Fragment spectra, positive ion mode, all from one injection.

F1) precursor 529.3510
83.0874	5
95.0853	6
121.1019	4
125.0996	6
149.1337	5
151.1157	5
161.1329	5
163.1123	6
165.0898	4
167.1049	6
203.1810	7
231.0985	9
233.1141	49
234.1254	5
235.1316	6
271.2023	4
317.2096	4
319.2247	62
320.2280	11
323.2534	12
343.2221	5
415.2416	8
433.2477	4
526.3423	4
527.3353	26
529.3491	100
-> Tentative composition C30H50NaO6+. A better scan would help confirm this. Elutes at 8.6 min.

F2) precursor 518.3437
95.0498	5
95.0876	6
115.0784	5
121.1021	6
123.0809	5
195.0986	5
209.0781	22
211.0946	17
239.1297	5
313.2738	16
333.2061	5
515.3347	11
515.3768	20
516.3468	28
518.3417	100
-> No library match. No formula scored well. Fragments with one fitting formula: 123.0809 C8H11O+, 95.0498 C6H7O+. Elutes at 9.1 min.

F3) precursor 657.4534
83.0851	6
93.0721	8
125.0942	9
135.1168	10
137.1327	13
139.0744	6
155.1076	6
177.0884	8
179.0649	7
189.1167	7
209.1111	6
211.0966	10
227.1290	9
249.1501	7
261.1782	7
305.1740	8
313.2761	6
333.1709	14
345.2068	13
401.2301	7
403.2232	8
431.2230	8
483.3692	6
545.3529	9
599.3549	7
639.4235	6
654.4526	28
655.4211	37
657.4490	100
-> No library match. No formula scored well. Fragments with one fitting formula: 137.1327 C10H17+, 135.1168 C10H15+. Elutes at 9.1 min.

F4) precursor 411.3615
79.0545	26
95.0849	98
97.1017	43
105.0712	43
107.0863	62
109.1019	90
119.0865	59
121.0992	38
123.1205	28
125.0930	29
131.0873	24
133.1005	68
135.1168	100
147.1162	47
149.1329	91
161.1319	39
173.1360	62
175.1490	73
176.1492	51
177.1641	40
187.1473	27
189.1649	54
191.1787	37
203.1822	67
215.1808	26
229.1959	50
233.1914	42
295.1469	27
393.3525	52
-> Tentative composition C29H47O+. Class: Prenol lipids. Elutes at 8.7 min.
Possible structures for C29H46O [M+H]+ (probability): CC1(C)CCC2CCC3(C)C(=CCC4C5(C)CCC(=O)C(C)(C)C5CCC43C)C2C1, p=0.06; Stigmasta-7,22E,25-trien-3beta-ol, C=C(C)C(C=CC(C)C1CCC2C3=CCC4CC(O)CCC4(C)C3CCC21C)CC, p=0.06; something else, p=0.88
Fragment ions: m/z 393.3525 C29H45+ (H2O lost); m/z 229.1959 C17H25+ (C12H22O lost); m/z 215.1808 C16H23+ (C13H24O lost); m/z 189.1649 C14H21+; m/z 177.1641 C13H21+; m/z 175.1490 C13H19+; m/z 161.1319 C12H17+; m/z 149.1329 C11H17+; m/z 147.1162 C11H15+; m/z 135.1168 C10H15+; m/z 133.1005 C10H13+; m/z 119.0865 C9H11+; m/z 109.1019 C8H13+; m/z 107.0863 C8H11+; m/z 97.1017 C7H13+; m/z 95.0849 C7H11+; m/z 79.0545 C6H7+

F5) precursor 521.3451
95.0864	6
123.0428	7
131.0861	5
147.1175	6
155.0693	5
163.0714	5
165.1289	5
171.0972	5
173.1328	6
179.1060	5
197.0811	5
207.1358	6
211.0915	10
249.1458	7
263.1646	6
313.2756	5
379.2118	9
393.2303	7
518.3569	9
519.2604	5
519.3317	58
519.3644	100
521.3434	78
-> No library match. No formula scored well. Fragments with one fitting formula: 173.1328 C13H17+, 147.1175 C11H15+. Elutes at 8.7 min.

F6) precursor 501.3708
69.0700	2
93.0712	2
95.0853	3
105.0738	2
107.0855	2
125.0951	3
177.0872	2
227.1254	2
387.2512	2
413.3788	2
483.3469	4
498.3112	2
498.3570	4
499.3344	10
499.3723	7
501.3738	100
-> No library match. No formula scored well. Fragments with one fitting formula: 107.0855 C8H11+, 95.0853 C7H11+, 69.0700 C5H9+. Elutes at 8.7 min.

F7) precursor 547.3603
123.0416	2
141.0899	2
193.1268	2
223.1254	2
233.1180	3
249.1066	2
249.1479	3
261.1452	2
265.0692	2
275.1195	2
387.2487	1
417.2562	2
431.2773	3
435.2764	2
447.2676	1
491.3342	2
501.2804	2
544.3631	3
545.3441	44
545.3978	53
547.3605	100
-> Tentative composition C30H52NaO7+. This ion alone may not settle the call. Elutes at 8.7 min.

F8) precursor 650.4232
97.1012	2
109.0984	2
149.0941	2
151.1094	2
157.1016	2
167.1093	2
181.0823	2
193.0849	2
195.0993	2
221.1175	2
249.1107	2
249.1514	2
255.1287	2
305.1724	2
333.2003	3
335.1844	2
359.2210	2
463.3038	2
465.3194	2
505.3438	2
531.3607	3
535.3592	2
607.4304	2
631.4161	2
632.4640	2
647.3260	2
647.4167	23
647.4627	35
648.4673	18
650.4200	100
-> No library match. No formula scored well. Fragments with one fitting formula: 157.1016 C12H13+, 97.1012 C7H13+. Elutes at 8.9 min.

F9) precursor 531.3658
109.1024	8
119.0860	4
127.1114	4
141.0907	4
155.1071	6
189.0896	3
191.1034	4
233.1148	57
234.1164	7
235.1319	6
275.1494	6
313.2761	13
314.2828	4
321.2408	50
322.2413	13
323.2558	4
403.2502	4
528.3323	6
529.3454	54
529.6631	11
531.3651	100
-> Ion C30H52NaO6+, likely [M+Na]+ of C30H52O6; structure open. Elutes at 8.8 min.

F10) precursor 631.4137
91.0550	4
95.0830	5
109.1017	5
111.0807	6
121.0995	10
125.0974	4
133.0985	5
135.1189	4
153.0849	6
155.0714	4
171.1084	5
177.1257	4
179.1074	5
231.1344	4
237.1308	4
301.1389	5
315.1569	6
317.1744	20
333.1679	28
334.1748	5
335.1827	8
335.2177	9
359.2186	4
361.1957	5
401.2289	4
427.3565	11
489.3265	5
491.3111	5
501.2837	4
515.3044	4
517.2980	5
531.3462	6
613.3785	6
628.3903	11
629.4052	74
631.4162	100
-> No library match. No formula scored well. Fragments with one fitting formula: 111.0807 C7H11O+, 109.1017 C8H13+. Elutes at 8.4 min.

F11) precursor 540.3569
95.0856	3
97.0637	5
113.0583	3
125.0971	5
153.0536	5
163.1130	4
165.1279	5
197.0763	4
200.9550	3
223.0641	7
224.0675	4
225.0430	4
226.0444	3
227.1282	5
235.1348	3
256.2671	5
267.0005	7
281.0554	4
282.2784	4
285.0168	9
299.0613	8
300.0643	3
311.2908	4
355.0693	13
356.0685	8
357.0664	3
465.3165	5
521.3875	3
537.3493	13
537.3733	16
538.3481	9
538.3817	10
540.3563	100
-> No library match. No formula scored well. Fragments with one fitting formula: 165.1279 C11H17O+, 95.0856 C7H11+. Elutes at 9.0 min.

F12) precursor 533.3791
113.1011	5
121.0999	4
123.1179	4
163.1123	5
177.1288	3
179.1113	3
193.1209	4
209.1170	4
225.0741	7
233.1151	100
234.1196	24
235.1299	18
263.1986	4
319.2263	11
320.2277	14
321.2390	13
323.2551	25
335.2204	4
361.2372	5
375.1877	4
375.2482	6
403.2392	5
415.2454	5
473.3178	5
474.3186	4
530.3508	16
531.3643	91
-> Tentative composition C30H54NaO6+. Elutes at 8.6 min.

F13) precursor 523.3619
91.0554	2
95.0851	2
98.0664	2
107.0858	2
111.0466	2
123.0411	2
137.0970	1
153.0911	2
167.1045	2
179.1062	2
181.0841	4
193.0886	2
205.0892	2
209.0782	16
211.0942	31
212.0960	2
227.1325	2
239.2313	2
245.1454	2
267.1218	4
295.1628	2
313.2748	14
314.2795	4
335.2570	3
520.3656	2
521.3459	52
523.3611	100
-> Ion formula C28H52NaO7+; adduct and structure open. Class: Glycerolipids. Elutes at 9.1 min.
Fragment ions: m/z 523.3611 C28H52NaO7+ (precursor); m/z 335.2570 C19H36NaO3+ (C9H16O4 lost); m/z 313.2748 C19H37O3+; m/z 211.0942 C9H16NaO4+; m/z 209.0782 C9H14NaO4+; m/z 181.0841 C8H14NaO3+; m/z 167.1045 C8H16NaO2+

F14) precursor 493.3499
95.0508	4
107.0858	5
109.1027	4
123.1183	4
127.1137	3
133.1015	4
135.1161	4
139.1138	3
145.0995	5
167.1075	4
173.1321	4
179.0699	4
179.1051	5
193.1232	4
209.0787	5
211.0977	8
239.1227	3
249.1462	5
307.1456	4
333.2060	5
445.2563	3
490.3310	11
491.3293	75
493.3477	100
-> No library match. No formula scored well. Fragments with one fitting formula: 167.1075 C10H15O2+, 133.1015 C10H13+, 107.0858 C8H11+. Elutes at 8.4 min.

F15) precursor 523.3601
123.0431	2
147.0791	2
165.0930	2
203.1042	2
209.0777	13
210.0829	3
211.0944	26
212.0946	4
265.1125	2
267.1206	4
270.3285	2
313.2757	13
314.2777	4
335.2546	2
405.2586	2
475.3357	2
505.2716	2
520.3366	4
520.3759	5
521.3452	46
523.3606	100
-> Tentative composition C28H52NaO7+. A better scan would help confirm this. Elutes at 9.1 min.

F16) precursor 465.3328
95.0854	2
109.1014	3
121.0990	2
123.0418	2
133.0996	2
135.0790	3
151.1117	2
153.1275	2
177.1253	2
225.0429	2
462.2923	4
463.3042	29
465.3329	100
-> Tentative composition C29H46NaO3+. This ion alone may not settle the call. Elutes at 8.4 min.

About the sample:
Organism or sample type: Homo sapiens
MS platform: maXis
Preparation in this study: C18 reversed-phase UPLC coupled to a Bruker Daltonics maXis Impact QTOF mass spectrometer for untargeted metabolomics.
Method: C18 RP-UPLC, Bruker maXis Impact
Data set: ONR Fecal match - ONR Plasma match
